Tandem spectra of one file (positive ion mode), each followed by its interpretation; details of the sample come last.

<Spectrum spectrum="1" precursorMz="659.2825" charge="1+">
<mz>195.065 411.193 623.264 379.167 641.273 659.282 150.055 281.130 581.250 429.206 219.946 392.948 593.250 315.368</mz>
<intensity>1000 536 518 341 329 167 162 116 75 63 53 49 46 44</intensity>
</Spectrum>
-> Formula candidates: C36H44NaO10+, score 0.57. The first would be C36H44O10 as [M+Na]+. Assuming C36H44NaO10+: peaks explained: 641.273 C36H42NaO9+, 581.250 C34H38NaO7+, 429.206 C28H29O4+, 379.167 C25H24NaO2+, 195.065 C10H11O4+. It comes off at 5.9 min.

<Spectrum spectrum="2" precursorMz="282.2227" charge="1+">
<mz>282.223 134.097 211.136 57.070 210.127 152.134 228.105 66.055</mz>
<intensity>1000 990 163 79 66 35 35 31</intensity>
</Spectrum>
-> Tentatively N-phenyl-4-(2,4,4-trimethylpentan-2-yl)aniline, CC(C)(C)CC(C)(C)c1ccc(Nc2ccccc2)cc1 (C20H27N, [M+H]+). Likely class: Benzene and substituted derivatives. It comes off at 8.3 min.
Structure candidates for C20H27N [M+H]+, most likely first: N-phenyl-4-(2,4,4-trimethylpentan-2-yl)aniline, CC(C)(C)CC(C)(C)c1ccc(Nc2ccccc2)cc1: 56%; DBDPA, CC(C)(C)c1ccc(Nc2ccc(C(C)(C)C)cc2)cc1: 10%; 4-(2-methylheptan-2-yl)-N-phenylaniline, CCCCCC(C)(C)c1ccc(Nc2ccccc2)cc1: 6%; not listed: 28%
Peak formulas, by exact mass: 57.070 C4H9+; 134.097 C9H12N+; 210.127 C15H16N+ (C5H12 lost); 211.136 C15H17N+•; 282.223 C20H28N+ (precursor)

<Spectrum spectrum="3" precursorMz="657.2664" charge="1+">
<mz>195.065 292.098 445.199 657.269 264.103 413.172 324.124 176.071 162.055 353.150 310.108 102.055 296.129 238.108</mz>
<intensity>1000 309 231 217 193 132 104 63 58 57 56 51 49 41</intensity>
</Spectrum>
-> Fragments with one fitting formula: 102.055 C4H8NO2+. Formula candidates: C33H41N2O12+, score 0.10. It comes off at 8.0 min.

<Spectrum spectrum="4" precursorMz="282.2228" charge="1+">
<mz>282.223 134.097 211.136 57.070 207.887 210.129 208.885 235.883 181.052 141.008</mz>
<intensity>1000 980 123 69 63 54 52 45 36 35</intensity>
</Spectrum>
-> Tentatively N-phenyl-4-(2,4,4-trimethylpentan-2-yl)aniline, CC(C)(C)CC(C)(C)c1ccc(Nc2ccccc2)cc1 (C20H27N, [M+H]+). Likely class: Benzene and substituted derivatives. It comes off at 9.0 min.
Structure candidates for C20H27N [M+H]+, most likely first: N-phenyl-4-(2,4,4-trimethylpentan-2-yl)aniline, CC(C)(C)CC(C)(C)c1ccc(Nc2ccccc2)cc1: 55%; DBDPA, CC(C)(C)c1ccc(Nc2ccc(C(C)(C)C)cc2)cc1: 10%; 4-(2-methylheptan-2-yl)-N-phenylaniline, CCCCCC(C)(C)c1ccc(Nc2ccccc2)cc1: 6%; not listed: 29%
Peak formulas, by exact mass: 57.070 C4H9+; 134.097 C9H12N+; 211.136 C15H17N+•; 282.223 C20H28N+ (precursor)

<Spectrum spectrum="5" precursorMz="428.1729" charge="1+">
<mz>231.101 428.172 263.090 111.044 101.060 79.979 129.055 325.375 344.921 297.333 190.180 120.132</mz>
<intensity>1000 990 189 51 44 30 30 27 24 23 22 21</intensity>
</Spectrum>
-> Fragments with one fitting formula: 111.044 C6H7O2+. Formula candidates: C23H26NO7+, score 0.28; C18H31NNaO7S+, score 0.11. It comes off at 7.5 min.

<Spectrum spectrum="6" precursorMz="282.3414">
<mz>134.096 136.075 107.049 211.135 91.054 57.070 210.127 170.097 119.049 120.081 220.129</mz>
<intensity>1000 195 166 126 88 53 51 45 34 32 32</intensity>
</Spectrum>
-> Fragments with one fitting formula: 57.070 C4H9+. It comes off at 4.7 min.

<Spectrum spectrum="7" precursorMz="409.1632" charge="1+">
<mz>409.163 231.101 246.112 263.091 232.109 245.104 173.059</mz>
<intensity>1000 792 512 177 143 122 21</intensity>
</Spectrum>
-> Unknown. It comes off at 5.1 min.

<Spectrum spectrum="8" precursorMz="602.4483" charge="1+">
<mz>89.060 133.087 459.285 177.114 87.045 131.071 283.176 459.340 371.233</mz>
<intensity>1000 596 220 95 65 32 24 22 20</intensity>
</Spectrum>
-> Tentatively CCCCCCCCCOCCOCCOCCOCCOCCOCCOCCOCCOCCOCCO (C29H60O11, [M+NH4]+). This scan alone may not settle the call. It comes off at 9.7 min.
Structure candidates for C29H60O11 [M+NH4]+, most likely first: CCCCCCCCCOCCOCCOCCOCCOCCOCCOCCOCCOCCOCCO: 55%; not listed: 45%
Peak formulas, by exact mass: 87.045 C4H7O2+; 89.060 C4H9O2+

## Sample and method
Acquired on: Orbitrap ID-X
This injection: run type: standard; method: Orbitrap ID-X LC-MS/MS
Dataset: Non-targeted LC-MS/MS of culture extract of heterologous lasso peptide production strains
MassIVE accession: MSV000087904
